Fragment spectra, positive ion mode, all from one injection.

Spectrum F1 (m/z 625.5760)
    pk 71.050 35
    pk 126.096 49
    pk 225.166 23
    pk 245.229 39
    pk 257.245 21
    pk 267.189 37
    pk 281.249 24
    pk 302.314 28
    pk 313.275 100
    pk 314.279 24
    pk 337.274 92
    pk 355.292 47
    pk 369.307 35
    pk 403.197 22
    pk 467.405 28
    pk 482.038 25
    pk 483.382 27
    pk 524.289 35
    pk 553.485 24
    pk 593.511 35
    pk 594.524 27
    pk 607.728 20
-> Ion formula probably C39H77O5+. Much of the strong signal is not assigned to this ion. tR 6.0 min.

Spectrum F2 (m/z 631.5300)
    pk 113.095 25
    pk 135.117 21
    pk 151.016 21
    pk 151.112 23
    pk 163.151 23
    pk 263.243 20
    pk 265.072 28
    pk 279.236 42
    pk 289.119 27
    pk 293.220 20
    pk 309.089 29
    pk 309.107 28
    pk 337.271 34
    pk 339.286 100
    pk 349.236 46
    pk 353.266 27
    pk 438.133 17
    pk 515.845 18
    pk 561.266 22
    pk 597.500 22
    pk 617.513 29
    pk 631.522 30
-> Formula: undetermined. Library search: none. tR 6.0 min.

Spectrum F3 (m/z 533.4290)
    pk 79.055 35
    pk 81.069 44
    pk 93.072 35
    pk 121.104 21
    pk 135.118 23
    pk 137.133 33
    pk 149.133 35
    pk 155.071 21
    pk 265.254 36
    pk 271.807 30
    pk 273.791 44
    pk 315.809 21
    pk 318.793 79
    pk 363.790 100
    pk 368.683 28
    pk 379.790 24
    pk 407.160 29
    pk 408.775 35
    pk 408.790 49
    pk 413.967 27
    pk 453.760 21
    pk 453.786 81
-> Formula: undetermined. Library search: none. tR 6.0 min.

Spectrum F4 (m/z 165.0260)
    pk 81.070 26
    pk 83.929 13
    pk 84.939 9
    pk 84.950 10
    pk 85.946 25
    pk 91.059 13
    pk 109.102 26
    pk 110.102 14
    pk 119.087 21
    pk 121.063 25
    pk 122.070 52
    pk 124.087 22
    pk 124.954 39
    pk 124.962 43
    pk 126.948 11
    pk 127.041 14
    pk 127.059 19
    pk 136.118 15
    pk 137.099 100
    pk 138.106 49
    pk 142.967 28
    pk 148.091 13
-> Formula: undetermined. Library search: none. tR 6.0 min.

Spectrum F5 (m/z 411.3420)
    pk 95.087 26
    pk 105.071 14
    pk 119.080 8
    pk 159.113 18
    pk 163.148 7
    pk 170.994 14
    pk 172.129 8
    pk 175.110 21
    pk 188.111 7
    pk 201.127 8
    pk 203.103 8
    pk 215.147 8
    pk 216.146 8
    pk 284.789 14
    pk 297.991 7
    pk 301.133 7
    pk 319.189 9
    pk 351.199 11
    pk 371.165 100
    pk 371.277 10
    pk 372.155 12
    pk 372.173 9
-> Formula: undetermined. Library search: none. tR 6.1 min.

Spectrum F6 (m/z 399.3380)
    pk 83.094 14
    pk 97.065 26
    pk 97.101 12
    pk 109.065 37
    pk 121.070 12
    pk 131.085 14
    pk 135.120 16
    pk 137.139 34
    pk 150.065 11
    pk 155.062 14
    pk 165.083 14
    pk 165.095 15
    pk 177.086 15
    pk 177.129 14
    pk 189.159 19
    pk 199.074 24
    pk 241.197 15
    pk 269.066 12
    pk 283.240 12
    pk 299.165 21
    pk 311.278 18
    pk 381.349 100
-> Formula: undetermined. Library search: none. tR 6.1 min.

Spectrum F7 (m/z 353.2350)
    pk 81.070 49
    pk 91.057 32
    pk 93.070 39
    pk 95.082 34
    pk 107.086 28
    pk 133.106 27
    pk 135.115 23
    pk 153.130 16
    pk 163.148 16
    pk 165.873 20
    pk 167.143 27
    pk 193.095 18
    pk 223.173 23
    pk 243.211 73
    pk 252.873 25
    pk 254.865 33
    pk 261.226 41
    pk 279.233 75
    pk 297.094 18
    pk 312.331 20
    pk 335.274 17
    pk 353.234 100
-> Precursor loses C2H2O3 to 279.233. Formula: undetermined. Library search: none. tR 6.2 min.

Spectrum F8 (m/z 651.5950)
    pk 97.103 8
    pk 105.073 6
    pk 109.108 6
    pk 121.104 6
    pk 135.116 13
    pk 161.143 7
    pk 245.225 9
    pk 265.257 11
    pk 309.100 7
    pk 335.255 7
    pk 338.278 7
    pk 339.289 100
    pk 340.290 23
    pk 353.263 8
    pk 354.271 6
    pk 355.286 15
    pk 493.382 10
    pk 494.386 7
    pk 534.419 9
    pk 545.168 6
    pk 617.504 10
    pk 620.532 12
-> C41H79O5+; most likely C41H78O5 as [M+H]+. No structure assigned. tR 6.3 min.
Annotated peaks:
  339.289 C21H39O3+
  355.286 C21H39O4+

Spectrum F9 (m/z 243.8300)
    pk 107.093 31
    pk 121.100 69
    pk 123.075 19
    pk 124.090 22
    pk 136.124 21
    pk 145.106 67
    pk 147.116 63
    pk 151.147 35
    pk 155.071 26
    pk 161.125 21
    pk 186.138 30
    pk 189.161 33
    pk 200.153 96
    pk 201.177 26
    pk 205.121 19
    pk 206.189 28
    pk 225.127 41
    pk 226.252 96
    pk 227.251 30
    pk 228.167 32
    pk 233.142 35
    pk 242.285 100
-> Formula: undetermined. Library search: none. tR 6.3 min.

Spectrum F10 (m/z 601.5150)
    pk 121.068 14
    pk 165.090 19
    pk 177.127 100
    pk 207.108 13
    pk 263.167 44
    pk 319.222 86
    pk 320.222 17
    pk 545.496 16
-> Formula candidates: C34H69N2O6+ (66% of fragment height). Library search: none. tR 6.3 min.

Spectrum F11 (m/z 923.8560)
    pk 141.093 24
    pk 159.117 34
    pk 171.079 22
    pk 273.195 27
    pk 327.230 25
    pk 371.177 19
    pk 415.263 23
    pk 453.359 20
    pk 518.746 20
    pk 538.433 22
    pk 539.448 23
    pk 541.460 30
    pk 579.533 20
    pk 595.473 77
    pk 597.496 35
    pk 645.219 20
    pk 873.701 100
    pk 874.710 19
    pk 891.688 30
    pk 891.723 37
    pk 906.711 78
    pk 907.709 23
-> Formula: undetermined. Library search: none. tR 6.3 min.

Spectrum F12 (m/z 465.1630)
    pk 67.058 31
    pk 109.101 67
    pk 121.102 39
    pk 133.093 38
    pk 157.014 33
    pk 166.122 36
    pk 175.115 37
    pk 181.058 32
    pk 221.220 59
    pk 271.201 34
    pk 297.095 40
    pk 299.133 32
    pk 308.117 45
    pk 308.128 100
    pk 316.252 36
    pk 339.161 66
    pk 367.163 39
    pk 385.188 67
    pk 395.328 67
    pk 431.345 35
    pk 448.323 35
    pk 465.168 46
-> Formula: undetermined. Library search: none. tR 6.3 min.

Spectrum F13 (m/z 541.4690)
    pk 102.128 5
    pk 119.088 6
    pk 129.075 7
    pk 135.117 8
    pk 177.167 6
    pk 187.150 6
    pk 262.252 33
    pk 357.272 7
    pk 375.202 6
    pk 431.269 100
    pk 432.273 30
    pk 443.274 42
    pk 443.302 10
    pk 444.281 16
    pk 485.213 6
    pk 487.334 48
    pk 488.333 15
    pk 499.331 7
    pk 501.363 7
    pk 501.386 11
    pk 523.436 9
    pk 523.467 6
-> Formula: undetermined. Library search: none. tR 6.4 min.

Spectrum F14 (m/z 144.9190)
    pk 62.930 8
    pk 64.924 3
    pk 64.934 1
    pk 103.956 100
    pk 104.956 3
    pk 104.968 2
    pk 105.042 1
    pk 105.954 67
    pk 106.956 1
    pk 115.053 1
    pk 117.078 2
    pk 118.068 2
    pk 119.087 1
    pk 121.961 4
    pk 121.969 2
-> Reads as inorganic or metal-containing ion. tR 6.4 min.

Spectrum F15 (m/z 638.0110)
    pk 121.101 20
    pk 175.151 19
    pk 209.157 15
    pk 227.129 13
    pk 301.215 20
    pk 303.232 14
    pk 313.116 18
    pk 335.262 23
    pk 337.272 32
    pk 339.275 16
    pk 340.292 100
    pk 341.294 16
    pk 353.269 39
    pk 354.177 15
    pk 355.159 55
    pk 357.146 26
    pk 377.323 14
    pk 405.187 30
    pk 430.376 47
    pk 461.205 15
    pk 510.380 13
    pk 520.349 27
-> Formula: undetermined. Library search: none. tR 6.4 min.

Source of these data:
MS platform: Xevo TQ MS
Run type: blank
Project: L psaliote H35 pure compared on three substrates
